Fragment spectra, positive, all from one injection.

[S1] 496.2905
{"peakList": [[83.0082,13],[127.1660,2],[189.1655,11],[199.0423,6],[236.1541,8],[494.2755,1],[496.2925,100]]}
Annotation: Tentative composition C28H44NNaO3P+. Another ion of the same compound would help confirm this. RT 3.0 min.

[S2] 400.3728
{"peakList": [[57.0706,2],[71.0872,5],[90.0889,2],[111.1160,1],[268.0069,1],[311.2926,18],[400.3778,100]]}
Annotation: The ion is C24H50NO3+. This scan alone may not settle the call. RT 3.3 min.
Possible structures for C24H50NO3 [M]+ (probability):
  2-hydroxyethyl-dimethyl-(2-octadecanoyloxyethyl)azanium, CCCCCCCCCCCCCCCCCC(=O)OCC[N+](C)(C)CCO: 0.34
  other: 0.66
Peak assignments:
  57.0706 = C4H9+
  111.1160 = C8H15+
  311.2926 = C20H39O2+ (C4H11NO lost)
  400.3778 = C24H50NO3+ precursor

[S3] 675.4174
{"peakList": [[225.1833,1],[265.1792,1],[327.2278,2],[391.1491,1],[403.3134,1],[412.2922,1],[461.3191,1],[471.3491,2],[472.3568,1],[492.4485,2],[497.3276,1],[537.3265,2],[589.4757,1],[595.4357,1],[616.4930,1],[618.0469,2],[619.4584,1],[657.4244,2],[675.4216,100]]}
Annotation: Ion C40H60NaO7+, likely [M+Na]+ of C40H60O7; structure open. This scan alone may not settle the call. RT 3.2 min.
Peak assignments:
  391.1491 = C22H24NaO5+
  403.3134 = C24H44NaO3+
  461.3191 = C26H46NaO5+
  471.3491 = C30H47O4+
  497.3276 = C31H45O5+
  675.4216 = C40H60NaO7+ precursor

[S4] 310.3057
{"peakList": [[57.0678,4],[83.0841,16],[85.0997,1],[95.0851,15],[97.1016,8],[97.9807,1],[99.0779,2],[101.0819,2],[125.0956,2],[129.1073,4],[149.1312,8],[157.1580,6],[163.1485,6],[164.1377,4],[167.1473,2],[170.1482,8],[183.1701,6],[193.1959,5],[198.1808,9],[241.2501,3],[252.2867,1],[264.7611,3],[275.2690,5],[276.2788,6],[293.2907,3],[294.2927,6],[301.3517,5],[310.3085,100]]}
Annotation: Tentative composition C20H40NO+. This scan alone may not settle the call. RT 3.4 min.
Peak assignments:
  83.0841 = C6H11+
  85.0997 = C6H13+
  95.0851 = C7H11+
  97.1016 = C7H13+
  125.0956 = C8H13O+
  149.1312 = C11H17+
  157.1580 = C10H21O+
  163.1485 = C12H19+
  193.1959 = C14H25+
  241.2501 = C16H33O+ (C4H7N lost)
  310.3085 = C20H40NO+ precursor

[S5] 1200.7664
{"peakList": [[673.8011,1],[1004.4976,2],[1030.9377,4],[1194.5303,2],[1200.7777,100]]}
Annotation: Tentative composition C73H108NaO12+. The selected precursor is its M+1 isotope peak. RT 3.4 min.

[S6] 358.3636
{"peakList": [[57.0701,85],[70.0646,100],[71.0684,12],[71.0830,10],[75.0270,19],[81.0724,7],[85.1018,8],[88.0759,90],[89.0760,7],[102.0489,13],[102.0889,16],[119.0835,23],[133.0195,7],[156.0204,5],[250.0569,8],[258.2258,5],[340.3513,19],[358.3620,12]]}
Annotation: Tentative composition C22H48NO2+. This scan alone may not settle the call. RT 2.9 min.
Peak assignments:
  57.0701 = C4H9+
  70.0646 = C4H8N+
  85.1018 = C6H13+
  88.0759 = C4H10NO+

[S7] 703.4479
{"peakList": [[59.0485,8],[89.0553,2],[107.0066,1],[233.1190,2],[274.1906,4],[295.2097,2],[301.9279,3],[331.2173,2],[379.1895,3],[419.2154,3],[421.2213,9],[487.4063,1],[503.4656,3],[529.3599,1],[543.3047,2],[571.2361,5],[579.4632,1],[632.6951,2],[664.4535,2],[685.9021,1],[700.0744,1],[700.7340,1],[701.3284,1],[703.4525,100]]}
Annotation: Ion C42H64NaO7+, likely [M+Na]+ of C42H64O7; structure open. This scan alone may not settle the call. RT 3.3 min.
Possible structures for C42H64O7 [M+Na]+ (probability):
  CCCCCCCCCCCCCCCCCC(=O)OCC(O)C1OC(c2ccc(C)c(C)c2)OC2COC(c3ccc(C)c(C)c3)OC21: 0.35
  other: 0.65
Peak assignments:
  59.0485 = C3H7O+
  295.2097 = C14H31O6+
  419.2154 = C25H32NaO4+
  487.4063 = C30H56NaO3+
  529.3599 = C34H50NaO3+
  543.3047 = C33H44NaO5+
  703.4525 = C42H64NaO7+ precursor

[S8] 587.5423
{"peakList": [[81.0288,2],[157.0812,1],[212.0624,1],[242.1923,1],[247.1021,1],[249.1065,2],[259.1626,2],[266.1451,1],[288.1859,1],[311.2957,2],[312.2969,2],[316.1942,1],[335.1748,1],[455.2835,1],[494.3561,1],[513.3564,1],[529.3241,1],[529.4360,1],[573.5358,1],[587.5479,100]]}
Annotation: Tentative composition C36H72N2NaO2+. Another ion of the same compound would help confirm this. RT 2.9 min.

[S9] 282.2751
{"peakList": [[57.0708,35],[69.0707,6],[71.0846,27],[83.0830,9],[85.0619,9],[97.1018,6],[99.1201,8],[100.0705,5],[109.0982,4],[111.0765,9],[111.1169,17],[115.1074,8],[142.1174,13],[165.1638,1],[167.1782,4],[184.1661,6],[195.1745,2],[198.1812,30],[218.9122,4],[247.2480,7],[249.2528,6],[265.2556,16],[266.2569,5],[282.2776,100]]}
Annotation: The ion is C18H36NO+. This scan alone may not settle the call. RT 3.0 min.

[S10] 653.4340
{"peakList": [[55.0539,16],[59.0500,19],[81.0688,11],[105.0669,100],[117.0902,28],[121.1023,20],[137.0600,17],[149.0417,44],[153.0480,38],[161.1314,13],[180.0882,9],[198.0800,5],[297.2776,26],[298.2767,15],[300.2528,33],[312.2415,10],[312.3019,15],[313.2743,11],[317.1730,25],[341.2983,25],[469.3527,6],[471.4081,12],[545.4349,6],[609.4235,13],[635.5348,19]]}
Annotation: Tentative composition C40H61O7+. Another ion of the same compound would help confirm this. RT 3.3 min.

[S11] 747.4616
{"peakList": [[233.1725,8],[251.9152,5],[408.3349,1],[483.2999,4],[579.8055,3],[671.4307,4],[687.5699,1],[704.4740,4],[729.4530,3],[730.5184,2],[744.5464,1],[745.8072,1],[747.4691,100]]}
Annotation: The ion is C40H68NaO11+. This scan alone may not settle the call. RT 3.2 min.

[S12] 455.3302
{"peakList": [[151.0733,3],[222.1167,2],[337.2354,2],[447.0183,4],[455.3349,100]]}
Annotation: Tentative composition C24H48NaO6+. This scan alone may not settle the call. RT 2.9 min.

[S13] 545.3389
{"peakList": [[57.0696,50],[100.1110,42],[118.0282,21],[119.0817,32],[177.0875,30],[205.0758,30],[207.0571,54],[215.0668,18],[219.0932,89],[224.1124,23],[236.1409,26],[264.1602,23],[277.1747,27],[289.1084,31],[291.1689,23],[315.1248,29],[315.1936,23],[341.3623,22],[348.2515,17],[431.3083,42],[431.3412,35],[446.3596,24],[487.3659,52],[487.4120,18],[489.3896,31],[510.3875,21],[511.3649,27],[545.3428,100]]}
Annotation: By mass alone: 100.1110 C6H14N+, 57.0696 C4H9+. RT 2.9 min.

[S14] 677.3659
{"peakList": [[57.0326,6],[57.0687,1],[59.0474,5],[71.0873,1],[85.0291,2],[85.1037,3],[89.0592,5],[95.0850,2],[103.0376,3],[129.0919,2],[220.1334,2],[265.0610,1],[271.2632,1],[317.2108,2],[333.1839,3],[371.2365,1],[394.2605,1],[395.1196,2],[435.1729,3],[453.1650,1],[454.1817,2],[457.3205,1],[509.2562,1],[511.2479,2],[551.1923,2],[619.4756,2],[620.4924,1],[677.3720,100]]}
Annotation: Tentative composition C41H49N4O5+. This scan alone may not settle the call. RT 3.4 min.
Peak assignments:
  57.0326 = C3H5O+
  57.0687 = C4H9+
  85.0291 = C4H5O2+
  95.0850 = C7H11+
  103.0376 = C4H7O3+
  129.0919 = C7H13O2+
  220.1334 = C13H18NO2+
  265.0610 = C15H9N2O3+
  271.2632 = C17H35O2+
  317.2108 = C20H29O3+
  333.1839 = C23H25O2+
  371.2365 = C27H31O+
  435.1729 = C28H23N2O3+
  453.1650 = C29H25O5+
  509.2562 = C31H33N4O3+
  511.2479 = C33H35O5+
  677.3720 = C41H49N4O5+ precursor

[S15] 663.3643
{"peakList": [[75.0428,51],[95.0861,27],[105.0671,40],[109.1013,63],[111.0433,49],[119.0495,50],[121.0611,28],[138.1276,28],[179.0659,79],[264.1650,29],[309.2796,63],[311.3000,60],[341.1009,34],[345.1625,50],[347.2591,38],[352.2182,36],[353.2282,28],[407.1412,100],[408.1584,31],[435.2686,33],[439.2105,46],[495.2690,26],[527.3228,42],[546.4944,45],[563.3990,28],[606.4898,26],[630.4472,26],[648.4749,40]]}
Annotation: By mass alone: 138.1276 C9H16N+, 109.1013 C8H13+, 95.0861 C7H11+, 75.0428 C3H7O2+. RT 3.2 min.

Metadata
Sample origin: Antarctic bacteria
Instrument: Agilent QTOF
Preparation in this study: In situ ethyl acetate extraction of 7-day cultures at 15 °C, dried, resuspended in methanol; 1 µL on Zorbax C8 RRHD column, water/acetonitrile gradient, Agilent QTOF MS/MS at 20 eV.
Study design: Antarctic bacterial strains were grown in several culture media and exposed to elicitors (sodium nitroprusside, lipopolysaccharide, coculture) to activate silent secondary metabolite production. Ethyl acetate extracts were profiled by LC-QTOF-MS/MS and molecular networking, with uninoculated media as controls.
This injection: medium: M1; treatment: sodium nitroprusside (SNP)
Data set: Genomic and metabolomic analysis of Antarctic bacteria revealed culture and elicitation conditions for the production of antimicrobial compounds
Keywords: Metabolome, Antarctic, Bacteria
